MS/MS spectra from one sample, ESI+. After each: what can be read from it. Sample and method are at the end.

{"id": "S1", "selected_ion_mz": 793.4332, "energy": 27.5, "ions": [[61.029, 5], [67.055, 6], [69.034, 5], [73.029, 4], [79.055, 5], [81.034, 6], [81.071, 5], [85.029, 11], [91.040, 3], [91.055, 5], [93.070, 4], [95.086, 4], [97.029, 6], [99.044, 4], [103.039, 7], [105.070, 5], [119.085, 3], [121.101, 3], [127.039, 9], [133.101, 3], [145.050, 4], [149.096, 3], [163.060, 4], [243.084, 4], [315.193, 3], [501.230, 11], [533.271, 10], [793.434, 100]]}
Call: Small ions: 163.060 C6H11O5+, 149.096 C10H13O+, 145.050 C6H9O4+, 133.101 C10H13+, 127.039 C6H7O3+, 121.101 C9H13+, 119.085 C9H11+, 105.070 C8H9+, 103.039 C4H7O3+, 99.044 C5H7O2+, 97.029 C5H5O2+, 95.086 C7H11+, 93.070 C7H9+, 91.055 C7H7+. Often a marker: 163.060 (hexose oxonium), 91.055 (benzyl or tropylium); isomers are possible. No confident formula. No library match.

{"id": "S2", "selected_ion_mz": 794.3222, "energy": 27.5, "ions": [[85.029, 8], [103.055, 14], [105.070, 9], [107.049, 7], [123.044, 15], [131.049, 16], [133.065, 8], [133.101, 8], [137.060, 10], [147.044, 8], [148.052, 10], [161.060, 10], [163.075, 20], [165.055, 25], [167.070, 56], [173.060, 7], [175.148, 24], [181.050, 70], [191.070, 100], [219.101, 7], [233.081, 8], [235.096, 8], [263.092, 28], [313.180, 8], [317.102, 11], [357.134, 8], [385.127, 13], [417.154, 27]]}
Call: Tentatively COc1cc(C(O)C(CO)Oc2c(OC)cc(C3OC(c4cc(OC)c(O)c(OC)c4)C4COCC34)cc2OC)ccc1OC1OC(CO)C(O)C(O)C1O or a related isomer (C38H48O17, [M+NH4]+). Likely class: Lignan glycosides. Estimated probability 0.51.
Assigned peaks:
85.029 C4H5O2+
103.055 C8H7+
105.070 C8H9+
107.049 C7H7O+
123.044 C7H7O2+
131.049 C9H7O+
133.065 C9H9O+
133.101 C10H13+
137.060 C8H9O2+
147.044 C9H7O2+
148.052 C9H8O2+•
161.060 C10H9O2+
163.075 C10H11O2+
165.055 C9H9O3+
167.070 C9H11O3+
173.060 C11H9O2+
175.148 C13H19+
181.050 C9H9O4+
191.070 C11H11O3+
219.101 C13H15O3+
233.081 C13H13O4+
263.092 C14H15O5+
313.180 C20H25O3+
317.102 C17H17O6+
357.134 C20H21O6+
417.154 C22H25O8+

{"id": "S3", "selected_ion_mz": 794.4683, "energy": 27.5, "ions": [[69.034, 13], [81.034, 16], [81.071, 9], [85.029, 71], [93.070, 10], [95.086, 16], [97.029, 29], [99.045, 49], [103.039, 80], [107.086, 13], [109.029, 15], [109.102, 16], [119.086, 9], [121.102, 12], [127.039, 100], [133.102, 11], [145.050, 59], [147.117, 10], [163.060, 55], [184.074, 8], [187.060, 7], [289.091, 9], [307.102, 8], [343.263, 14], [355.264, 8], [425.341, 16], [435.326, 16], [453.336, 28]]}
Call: Tentatively CC(=CCCC(C)C1CCC2(C)C3CC(O)C4C(C)(C)C(=O)CCC45CC35CCC12C)C(=O)OC1OC(COC(=O)CC(C)(O)CC(=O)O)C(O)C(O)C1O or a related isomer (C42H64O13, [M+NH4]+). Estimated probability 0.50.
Assigned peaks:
69.034 C4H5O+
81.034 C5H5O+
81.071 C6H9+
85.029 C4H5O2+
93.070 C7H9+
95.086 C7H11+
97.029 C5H5O2+
99.045 C5H7O2+
103.039 C4H7O3+
107.086 C8H11+
109.029 C6H5O2+
109.102 C8H13+
119.086 C9H11+
121.102 C9H13+
127.039 C6H7O3+
133.102 C10H13+
145.050 C6H9O4+
147.117 C11H15+
163.060 C6H11O5+
187.060 C8H11O5+
307.102 C12H19O9+
343.263 C23H35O2+
355.264 C24H35O2+
425.341 C29H45O2+
435.326 C30H43O2+
453.336 C30H45O3+

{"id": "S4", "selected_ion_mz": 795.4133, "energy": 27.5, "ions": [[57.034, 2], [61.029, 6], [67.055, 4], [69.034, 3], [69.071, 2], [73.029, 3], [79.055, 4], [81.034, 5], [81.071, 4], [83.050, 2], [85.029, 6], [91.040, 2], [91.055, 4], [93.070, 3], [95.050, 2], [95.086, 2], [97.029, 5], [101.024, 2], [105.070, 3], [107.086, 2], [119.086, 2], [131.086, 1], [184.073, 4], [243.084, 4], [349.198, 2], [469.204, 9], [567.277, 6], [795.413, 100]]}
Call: Small ions: 131.086 C10H11+, 119.086 C9H11+, 107.086 C8H11+, 105.070 C8H9+, 101.024 C4H5O3+, 97.029 C5H5O2+, 95.086 C7H11+, 95.050 C6H7O+, 93.070 C7H9+, 91.055 C7H7+, 91.040 C3H7O3+, 85.029 C4H5O2+, 83.050 C5H7O+, 81.071 C6H9+. Often a marker: 91.055 (benzyl or tropylium); isomers are possible. No confident formula. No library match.

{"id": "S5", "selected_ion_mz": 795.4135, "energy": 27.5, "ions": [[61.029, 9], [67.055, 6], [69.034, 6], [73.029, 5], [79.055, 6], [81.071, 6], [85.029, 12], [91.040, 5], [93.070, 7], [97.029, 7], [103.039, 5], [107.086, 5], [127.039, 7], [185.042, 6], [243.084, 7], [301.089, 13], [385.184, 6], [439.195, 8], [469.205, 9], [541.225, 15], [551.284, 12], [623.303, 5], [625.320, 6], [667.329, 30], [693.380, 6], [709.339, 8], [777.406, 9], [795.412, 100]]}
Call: C39H64NaO15+; most likely C39H64O15 as [M+Na]+. No structure assigned. Estimated probability 0.77.
Assigned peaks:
61.029 C2H5O2+
67.055 C5H7+
69.034 C4H5O+
73.029 C3H5O2+
79.055 C6H7+
81.071 C6H9+
85.029 C4H5O2+
91.040 C3H7O3+
93.070 C7H9+
97.029 C5H5O2+
103.039 C4H7O3+
107.086 C8H11+
127.039 C6H7O3+
185.042 C6H10NaO5+
243.084 C9H16NaO6+
301.089 C11H18NaO8+
385.184 C17H30NaO8+
439.195 C20H32NaO9+
469.205 C21H34NaO10+
541.225 C24H38NaO12+
623.303 C30H48NaO12+
625.320 C30H50NaO12+
667.329 C32H52NaO13+
777.406 C39H62NaO14+
795.412 C39H64NaO15+ precursor

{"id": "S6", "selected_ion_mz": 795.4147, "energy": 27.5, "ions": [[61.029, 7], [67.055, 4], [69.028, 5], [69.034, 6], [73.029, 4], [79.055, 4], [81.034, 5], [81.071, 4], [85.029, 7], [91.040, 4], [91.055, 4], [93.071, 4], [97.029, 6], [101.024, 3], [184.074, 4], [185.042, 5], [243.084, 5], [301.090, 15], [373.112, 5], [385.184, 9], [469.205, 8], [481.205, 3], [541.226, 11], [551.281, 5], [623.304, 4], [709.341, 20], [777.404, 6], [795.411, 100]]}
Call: Mass differences fit H2O to 777.404. Small ions: 101.024 C4H5O3+, 97.029 C5H5O2+, 93.071 C7H9+, 91.055 C7H7+, 91.040 C3H7O3+, 81.034 C5H5O+, 79.055 C6H7+. Often a marker: 91.055 (benzyl or tropylium); isomers are possible. No confident formula. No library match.

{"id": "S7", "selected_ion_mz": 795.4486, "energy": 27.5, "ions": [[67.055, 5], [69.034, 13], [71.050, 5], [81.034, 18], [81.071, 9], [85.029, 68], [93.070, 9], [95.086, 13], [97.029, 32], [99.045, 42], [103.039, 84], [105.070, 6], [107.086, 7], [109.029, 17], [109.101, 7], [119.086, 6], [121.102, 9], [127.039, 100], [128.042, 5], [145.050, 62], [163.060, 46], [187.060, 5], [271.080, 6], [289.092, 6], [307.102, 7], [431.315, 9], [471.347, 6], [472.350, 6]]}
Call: Small ions: 145.050 C6H9O4+, 127.039 C6H7O3+, 121.102 C9H13+, 119.086 C9H11+, 109.101 C8H13+, 109.029 C6H5O2+, 107.086 C8H11+, 105.070 C8H9+, 103.039 C4H7O3+, 99.045 C5H7O2+, 97.029 C5H5O2+, 95.086 C7H11+, 93.070 C7H9+, 85.029 C4H5O2+. No confident formula. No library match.

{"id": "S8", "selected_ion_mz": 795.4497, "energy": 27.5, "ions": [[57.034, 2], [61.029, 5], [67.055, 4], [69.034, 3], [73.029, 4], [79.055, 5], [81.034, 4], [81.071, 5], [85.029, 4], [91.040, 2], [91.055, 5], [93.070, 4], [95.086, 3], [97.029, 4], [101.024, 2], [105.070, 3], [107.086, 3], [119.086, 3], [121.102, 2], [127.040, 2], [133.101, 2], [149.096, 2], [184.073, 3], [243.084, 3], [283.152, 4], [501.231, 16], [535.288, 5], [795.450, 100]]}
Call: Ion formula probably C40H68NaO14+. Estimated probability 0.59.
Assigned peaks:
57.034 C3H5O+
61.029 C2H5O2+
67.055 C5H7+
69.034 C4H5O+
73.029 C3H5O2+
79.055 C6H7+
81.034 C5H5O+
81.071 C6H9+
85.029 C4H5O2+
91.040 C3H7O3+
91.055 C7H7+
93.070 C7H9+
95.086 C7H11+
97.029 C5H5O2+
101.024 C4H5O3+
105.070 C8H9+
107.086 C8H11+
119.086 C9H11+
121.102 C9H13+
127.040 C6H7O3+
133.101 C10H13+
149.096 C10H13O+
184.073 C9H12O4+•
243.084 C9H16NaO6+
283.152 C13H24NaO5+
501.231 C22H38NaO11+
535.288 C27H44NaO9+
795.450 C40H68NaO14+ precursor

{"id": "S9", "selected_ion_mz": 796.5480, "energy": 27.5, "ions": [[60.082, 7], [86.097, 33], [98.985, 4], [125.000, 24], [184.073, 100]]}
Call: C44H79NO9P+; most likely C44H78NO9P as [M+H]+. No structure assigned. Likely class: Glycerophospholipids. Estimated probability 0.81.
Assigned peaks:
60.082 C3H10N+
86.097 C5H12N+
98.985 H4O4P+
125.000 C2H6O4P+
184.073 C5H15NO4P+

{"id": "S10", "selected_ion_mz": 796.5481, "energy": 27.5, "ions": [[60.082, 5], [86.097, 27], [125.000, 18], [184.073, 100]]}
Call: C44H79NO9P+; most likely C44H78NO9P as [M+H]+. No structure assigned. Likely class: Glycerophospholipids. Estimated probability 0.81.
Assigned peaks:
60.082 C3H10N+
86.097 C5H12N+
125.000 C2H6O4P+
184.073 C5H15NO4P+

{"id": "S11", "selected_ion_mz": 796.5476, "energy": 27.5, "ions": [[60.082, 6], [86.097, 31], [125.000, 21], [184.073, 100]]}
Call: C44H79NO9P+; most likely C44H78NO9P as [M+H]+. No structure assigned. Likely class: Glycerophospholipids. Estimated probability 0.81.
Assigned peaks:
60.082 C3H10N+
86.097 C5H12N+
125.000 C2H6O4P+
184.073 C5H15NO4P+

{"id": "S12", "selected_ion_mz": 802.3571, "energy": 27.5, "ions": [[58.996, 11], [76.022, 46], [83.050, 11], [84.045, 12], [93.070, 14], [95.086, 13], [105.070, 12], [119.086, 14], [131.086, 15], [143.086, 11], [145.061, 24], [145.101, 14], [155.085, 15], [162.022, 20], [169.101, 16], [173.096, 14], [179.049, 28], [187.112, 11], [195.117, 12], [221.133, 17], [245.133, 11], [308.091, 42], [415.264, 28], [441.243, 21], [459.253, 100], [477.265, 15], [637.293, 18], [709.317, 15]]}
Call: Small ions: 169.101 C13H13+, 145.101 C11H13+, 145.061 C5H9N2O3+, 143.086 C11H11+, 131.086 C10H11+, 119.086 C9H11+, 105.070 C8H9+, 95.086 C7H11+, 93.070 C7H9+, 84.045 C4H6NO+. No confident formula. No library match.

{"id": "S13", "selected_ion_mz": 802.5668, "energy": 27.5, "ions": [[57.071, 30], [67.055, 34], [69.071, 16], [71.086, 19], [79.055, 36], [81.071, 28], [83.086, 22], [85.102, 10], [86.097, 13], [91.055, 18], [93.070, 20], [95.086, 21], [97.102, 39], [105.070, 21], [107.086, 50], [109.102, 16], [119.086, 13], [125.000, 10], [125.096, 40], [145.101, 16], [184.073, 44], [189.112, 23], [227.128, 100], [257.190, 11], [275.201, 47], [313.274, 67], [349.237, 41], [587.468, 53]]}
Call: Small ions: 145.101 C11H13+, 125.096 C8H13O+, 119.086 C9H11+, 109.102 C8H13+, 107.086 C8H11+, 105.070 C8H9+, 97.102 C7H13+, 95.086 C7H11+, 93.070 C7H9+, 91.055 C7H7+, 85.102 C6H13+. Often a marker: 91.055 (benzyl or tropylium); isomers are possible. No confident formula. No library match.

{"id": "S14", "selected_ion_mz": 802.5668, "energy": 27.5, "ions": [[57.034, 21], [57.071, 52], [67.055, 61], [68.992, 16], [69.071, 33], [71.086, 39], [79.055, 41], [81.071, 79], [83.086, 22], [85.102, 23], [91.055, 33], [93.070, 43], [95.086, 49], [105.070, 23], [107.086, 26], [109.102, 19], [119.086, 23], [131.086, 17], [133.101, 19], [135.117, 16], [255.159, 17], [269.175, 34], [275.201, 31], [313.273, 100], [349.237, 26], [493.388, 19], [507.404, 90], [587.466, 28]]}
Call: Small ions: 135.117 C10H15+, 133.101 C10H13+, 131.086 C10H11+, 119.086 C9H11+, 109.102 C8H13+, 107.086 C8H11+, 105.070 C8H9+, 95.086 C7H11+, 93.070 C7H9+, 91.055 C7H7+, 85.102 C6H13+, 83.086 C6H11+. Often a marker: 91.055 (benzyl or tropylium); isomers are possible. No confident formula. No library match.

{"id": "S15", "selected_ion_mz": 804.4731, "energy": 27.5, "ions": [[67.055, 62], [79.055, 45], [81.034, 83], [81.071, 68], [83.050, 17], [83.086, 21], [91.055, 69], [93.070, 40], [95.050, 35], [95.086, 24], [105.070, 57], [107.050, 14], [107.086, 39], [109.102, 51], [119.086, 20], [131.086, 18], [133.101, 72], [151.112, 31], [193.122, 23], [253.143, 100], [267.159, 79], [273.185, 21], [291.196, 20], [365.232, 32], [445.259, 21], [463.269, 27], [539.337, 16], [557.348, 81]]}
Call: C40H70NO15+; most likely C40H66O15 as [M+NH4]+. No structure assigned. Estimated probability 0.81.
Assigned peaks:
67.055 C5H7+
79.055 C6H7+
81.034 C5H5O+
81.071 C6H9+
83.050 C5H7O+
83.086 C6H11+
91.055 C7H7+
93.070 C7H9+
95.050 C6H7O+
95.086 C7H11+
105.070 C8H9+
107.050 C7H7O+
107.086 C8H11+
109.102 C8H13+
119.086 C9H11+
131.086 C10H11+
133.101 C10H13+
151.112 C10H15O+
193.122 C12H17O2+
253.143 C14H21O4+
267.159 C15H23O4+
273.185 C18H25O2+
291.196 C18H27O3+
365.232 C21H33O5+
463.269 C26H39O7+

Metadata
Species named by the depositors: Schisandra chinensis
Mass spectrometer: Q Exactive
Dataset: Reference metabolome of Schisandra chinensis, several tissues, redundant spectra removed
